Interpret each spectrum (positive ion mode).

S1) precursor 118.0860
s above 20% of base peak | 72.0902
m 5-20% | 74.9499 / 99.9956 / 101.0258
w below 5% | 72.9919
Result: Best ion formula, uncertain: C5H12NO2+. Much of the strong signal is not assigned to this ion. It comes off at 5.5 min.

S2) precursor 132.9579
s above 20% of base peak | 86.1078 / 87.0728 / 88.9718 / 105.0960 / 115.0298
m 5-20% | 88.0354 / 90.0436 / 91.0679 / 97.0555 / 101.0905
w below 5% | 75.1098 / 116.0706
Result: Likely inorganic or metal-containing ion. This scan alone may not settle the call. (p = 0.78). It comes off at 5.5 min.

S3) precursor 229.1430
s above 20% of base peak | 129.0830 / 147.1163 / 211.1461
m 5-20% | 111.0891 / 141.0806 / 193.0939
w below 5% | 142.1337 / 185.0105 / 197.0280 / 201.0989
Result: Best ion formula, uncertain: C12H21O4+. This scan alone may not settle the call. Much of the strong signal is not assigned to this ion. It comes off at 5.5 min.

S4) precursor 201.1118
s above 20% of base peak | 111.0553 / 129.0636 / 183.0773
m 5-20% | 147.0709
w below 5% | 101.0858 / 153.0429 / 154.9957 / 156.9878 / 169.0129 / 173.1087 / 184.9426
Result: Best ion formula, uncertain: C10H17O4+. This scan alone may not settle the call. Much of the strong signal is not assigned to this ion. It comes off at 5.5 min.

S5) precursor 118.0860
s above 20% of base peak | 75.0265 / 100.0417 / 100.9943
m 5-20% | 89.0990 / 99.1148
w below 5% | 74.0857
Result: Best ion formula, uncertain: C5H12NO2+. Much of the strong signal is not assigned to this ion. It comes off at 5.5 min.

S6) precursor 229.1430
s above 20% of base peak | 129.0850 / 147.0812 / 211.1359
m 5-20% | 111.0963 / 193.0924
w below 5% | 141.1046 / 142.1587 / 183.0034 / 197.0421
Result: Likely formula C12H20O4 ([M+H]+, ion C12H21O4+). It comes off at 5.5 min.

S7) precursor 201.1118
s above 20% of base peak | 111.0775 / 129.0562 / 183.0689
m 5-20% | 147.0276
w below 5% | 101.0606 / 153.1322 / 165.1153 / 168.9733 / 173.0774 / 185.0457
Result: Best ion formula, uncertain: C10H17O4+. This scan alone may not settle the call. Much of the strong signal is not assigned to this ion. It comes off at 5.5 min.

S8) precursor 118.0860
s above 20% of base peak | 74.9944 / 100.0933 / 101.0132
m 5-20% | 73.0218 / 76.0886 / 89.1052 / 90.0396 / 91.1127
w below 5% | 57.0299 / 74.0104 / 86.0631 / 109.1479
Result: Best ion formula, uncertain: C5H12NO2+. Much of the strong signal is not assigned to this ion. It comes off at 5.5 min.

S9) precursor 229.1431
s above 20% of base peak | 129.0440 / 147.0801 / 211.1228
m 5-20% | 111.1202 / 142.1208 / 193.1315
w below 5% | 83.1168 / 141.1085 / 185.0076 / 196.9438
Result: Best ion formula, uncertain: C12H21O4+. This scan alone may not settle the call. Much of the strong signal is not assigned to this ion. It comes off at 5.6 min.

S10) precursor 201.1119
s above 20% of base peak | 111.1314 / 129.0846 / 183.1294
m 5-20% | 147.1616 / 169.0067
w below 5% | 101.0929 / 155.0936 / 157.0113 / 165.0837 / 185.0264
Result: Best ion formula, uncertain: C10H17O4+. This scan alone may not settle the call. Much of the strong signal is not assigned to this ion. It comes off at 5.6 min.

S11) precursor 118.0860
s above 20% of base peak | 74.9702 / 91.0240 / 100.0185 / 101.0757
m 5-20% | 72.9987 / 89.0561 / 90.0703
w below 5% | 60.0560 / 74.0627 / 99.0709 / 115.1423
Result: Best ion formula, uncertain: C5H12NO2+. Much of the strong signal is not assigned to this ion. It comes off at 5.6 min.

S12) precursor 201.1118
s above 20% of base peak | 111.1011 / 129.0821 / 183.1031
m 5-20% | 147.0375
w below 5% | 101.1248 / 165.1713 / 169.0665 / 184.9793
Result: Best ion formula, uncertain: C10H17O4+. This scan alone may not settle the call. It comes off at 5.6 min.

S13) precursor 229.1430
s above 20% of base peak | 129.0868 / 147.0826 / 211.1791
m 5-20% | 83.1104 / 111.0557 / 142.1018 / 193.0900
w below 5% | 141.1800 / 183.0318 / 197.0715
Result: Best ion formula, uncertain: C12H21O4+. This scan alone may not settle the call. Much of the strong signal is not assigned to this ion. It comes off at 5.6 min.

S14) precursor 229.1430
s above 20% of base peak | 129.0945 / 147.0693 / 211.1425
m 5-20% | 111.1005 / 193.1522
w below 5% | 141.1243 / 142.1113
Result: Best ion formula, uncertain: C12H21O4+. This scan alone may not settle the call. Much of the strong signal is not assigned to this ion. It comes off at 5.6 min.

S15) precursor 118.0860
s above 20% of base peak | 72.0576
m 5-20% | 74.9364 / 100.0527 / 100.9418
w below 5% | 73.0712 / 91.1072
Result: Composition C5H12NO2+; not identified further. This scan alone may not settle the call. (p = 0.90). It comes off at 5.6 min.

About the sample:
Source: Homo sapiens
MS platform: LTQ Orbitrap Velos (Thermo Scientific)
Study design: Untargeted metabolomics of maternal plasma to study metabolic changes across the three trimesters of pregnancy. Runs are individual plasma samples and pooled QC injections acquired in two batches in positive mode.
Material: maternal plasma
Title: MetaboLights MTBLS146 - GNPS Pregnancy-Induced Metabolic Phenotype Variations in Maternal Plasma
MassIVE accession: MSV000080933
